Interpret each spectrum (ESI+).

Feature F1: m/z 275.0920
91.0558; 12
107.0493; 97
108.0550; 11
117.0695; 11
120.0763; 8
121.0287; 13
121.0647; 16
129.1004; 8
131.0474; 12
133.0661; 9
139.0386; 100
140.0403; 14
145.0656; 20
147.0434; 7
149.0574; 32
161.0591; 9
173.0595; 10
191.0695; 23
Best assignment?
Likely Afzelechin, Oc1ccc(C2Oc3cc(O)cc(O)c3CC2O)cc1 (C15H14O5, [M+H]+). Class: Flavonoids. Confidence 0.82. Retention 261 s.
Ranked candidates for C15H14O5 [M+H]+: Afzelechin, Oc1ccc(C2Oc3cc(O)cc(O)c3CC2O)cc1: 0.82; something else: 0.18

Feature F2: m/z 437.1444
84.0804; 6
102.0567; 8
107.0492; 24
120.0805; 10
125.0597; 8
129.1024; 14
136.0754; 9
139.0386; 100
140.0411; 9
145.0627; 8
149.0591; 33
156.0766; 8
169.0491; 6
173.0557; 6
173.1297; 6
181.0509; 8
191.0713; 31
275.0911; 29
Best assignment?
Mass differences fit C6H10O5 to 275.0911. By mass alone: 84.0804 C5H10N+. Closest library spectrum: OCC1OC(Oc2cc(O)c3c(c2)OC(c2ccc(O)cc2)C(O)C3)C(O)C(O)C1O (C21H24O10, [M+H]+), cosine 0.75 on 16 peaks; too weak to name it. Retention 262 s.

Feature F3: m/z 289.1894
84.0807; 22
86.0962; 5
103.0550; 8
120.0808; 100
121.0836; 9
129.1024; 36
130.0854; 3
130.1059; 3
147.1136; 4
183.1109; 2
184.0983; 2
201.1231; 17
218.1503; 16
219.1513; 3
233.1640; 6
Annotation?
By mass alone: 86.0962 C5H12N+, 84.0807 C5H10N+. Candidate ion formulas, none certain: C17H25N2O2+, score 0.10. Retention 263 s.

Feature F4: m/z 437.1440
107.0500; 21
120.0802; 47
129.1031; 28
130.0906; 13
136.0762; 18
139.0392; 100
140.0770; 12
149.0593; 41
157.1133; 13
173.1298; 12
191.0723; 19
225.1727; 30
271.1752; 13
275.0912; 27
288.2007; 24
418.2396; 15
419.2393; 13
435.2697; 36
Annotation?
Mass differences fit C6H10O5 to 275.0912. By mass alone: 136.0762 C8H10NO+, 107.0500 C7H7O+. Retention 266 s.

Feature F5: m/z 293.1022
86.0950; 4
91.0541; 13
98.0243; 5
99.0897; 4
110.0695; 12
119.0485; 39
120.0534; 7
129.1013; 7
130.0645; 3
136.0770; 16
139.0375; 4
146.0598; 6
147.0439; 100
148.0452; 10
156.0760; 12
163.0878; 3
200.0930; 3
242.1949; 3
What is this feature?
Mass differences fit C6H10O4 to 147.0439. Likely formula C15H16O6 ([M+H]+, ion C15H17O6+). This scan alone may not settle the call. Confidence 0.72. Retention 270 s.

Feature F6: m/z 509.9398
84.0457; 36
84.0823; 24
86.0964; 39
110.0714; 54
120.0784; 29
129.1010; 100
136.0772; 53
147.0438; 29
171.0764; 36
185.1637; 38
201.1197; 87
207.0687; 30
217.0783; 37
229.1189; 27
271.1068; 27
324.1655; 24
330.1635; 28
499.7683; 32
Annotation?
By mass alone: 86.0964 C5H12N+. Retention 273 s.

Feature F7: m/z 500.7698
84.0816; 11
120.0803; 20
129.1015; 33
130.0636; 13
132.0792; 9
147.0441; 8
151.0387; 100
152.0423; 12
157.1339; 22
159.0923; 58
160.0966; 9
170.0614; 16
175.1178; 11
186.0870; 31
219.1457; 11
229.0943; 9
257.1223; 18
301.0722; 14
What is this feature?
By mass alone: 157.1339 C8H17N2O+, 84.0816 C5H10N+. Retention 279 s.

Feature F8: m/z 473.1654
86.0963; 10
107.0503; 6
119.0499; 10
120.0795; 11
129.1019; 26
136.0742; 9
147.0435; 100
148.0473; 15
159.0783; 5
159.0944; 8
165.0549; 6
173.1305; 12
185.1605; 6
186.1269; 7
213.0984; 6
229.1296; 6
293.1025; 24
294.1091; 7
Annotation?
Mass differences fit C6H12O6 to 293.1025. By mass alone: 86.0963 C5H12N+. Retention 280 s.

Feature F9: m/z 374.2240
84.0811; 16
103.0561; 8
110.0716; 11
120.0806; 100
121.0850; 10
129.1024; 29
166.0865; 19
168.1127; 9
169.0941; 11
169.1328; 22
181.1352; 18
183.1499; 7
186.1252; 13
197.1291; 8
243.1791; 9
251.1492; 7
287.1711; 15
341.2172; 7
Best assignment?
By mass alone: 84.0811 C5H10N+. Retention 285 s.

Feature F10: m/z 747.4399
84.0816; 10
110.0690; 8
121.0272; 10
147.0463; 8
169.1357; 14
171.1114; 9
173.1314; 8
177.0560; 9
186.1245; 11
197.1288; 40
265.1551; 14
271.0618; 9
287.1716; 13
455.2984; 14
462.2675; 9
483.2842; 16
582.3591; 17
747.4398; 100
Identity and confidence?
Likely formula C36H58N8O9 ([M+H]+, ion C36H59N8O9+). Class: Carboxylic acids and derivatives. This scan alone may not settle the call. Confidence 0.88. Retention 286 s.

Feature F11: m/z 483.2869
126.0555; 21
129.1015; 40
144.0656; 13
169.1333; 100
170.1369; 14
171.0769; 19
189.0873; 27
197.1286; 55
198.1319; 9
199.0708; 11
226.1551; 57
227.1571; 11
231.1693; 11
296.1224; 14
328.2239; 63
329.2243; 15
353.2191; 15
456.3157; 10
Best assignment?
By mass alone: 144.0656 C6H10NO3+, 126.0555 C6H8NO2+. Retention 286 s.

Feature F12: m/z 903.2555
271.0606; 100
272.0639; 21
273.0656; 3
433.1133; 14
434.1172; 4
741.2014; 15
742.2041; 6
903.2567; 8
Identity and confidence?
Mass differences fit C6H10O5 to 741.2014. Likely formula C42H47O22 ([M]+, ion C42H47O22+). Class: Flavonoids. Confidence 0.92. Retention 287 s.
Ranked candidates: O=C(C=Cc1ccc(O)cc1)OCC1OC(Oc2cc3c(OC4OC(CO)C(O)C(O)C4O)cc(=O)cc-3oc2-c2ccc(O)cc2)C(OC2OC(CO)C(O)C(O)C2O)C(O)C1O as [M+H]+: 0.05; O=C(C=Cc1ccc(O)cc1)OCC1OC(OC2C(Oc3cc4c(OC5OC(CO)C(O)C(O)C5O)cc(O)cc4[o+]c3-c3ccc(O)cc3)OC(CO)C(O)C2O)C(O)C(O)C1O as [M]+: 0.05; something else: 0.90

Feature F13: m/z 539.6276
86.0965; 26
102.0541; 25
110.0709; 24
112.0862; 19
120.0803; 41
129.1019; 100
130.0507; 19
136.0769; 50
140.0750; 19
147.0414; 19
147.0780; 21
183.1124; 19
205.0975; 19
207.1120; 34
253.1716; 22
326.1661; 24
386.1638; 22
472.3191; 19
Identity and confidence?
By mass alone: 130.0507 C5H8NO3+, 102.0541 C4H8NO2+, 86.0965 C5H12N+. Retention 295 s.

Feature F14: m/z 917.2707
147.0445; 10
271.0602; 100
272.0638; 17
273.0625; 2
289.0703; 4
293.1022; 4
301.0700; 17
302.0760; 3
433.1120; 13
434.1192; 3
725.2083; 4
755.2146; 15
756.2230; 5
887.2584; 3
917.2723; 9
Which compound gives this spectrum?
Mass differences fit C6H10O5 to 755.2146. Likely formula C43H49O22 ([M]+, ion C43H49O22+). Class: Flavonoids. Confidence 0.85. Retention 297 s.
Ranked candidates for C43H49O22 [M]+: Pelargonidin 3-(4'''-feruloylrutinoside)-5-glucoside, COc1cc(C=CC(=O)OC2C(C)OC(OCC3OC(Oc4cc5c(OC6OC(CO)C(O)C(O)C6O)cc(O)cc5[o+]c4-c4ccc(O)cc4)C(O)C(O)C3O)C(O)C2O)ccc1O: 0.27; something else: 0.73

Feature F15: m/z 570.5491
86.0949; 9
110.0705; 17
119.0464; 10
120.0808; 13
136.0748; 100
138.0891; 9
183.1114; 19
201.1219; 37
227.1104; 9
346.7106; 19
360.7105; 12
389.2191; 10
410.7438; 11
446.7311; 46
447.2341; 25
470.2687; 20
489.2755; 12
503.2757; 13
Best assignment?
Unknown. Retention 312 s.

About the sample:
Organism or sample type: Solanum tuberosum
Instrument: maXis Impact
Study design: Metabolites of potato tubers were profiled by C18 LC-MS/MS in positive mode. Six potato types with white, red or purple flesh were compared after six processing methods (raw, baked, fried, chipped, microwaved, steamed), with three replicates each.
Flesh color: Red
Material: potato tuber
Treatment: Steamed
Method: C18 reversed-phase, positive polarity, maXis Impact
Strain: Mountain Rose
Project: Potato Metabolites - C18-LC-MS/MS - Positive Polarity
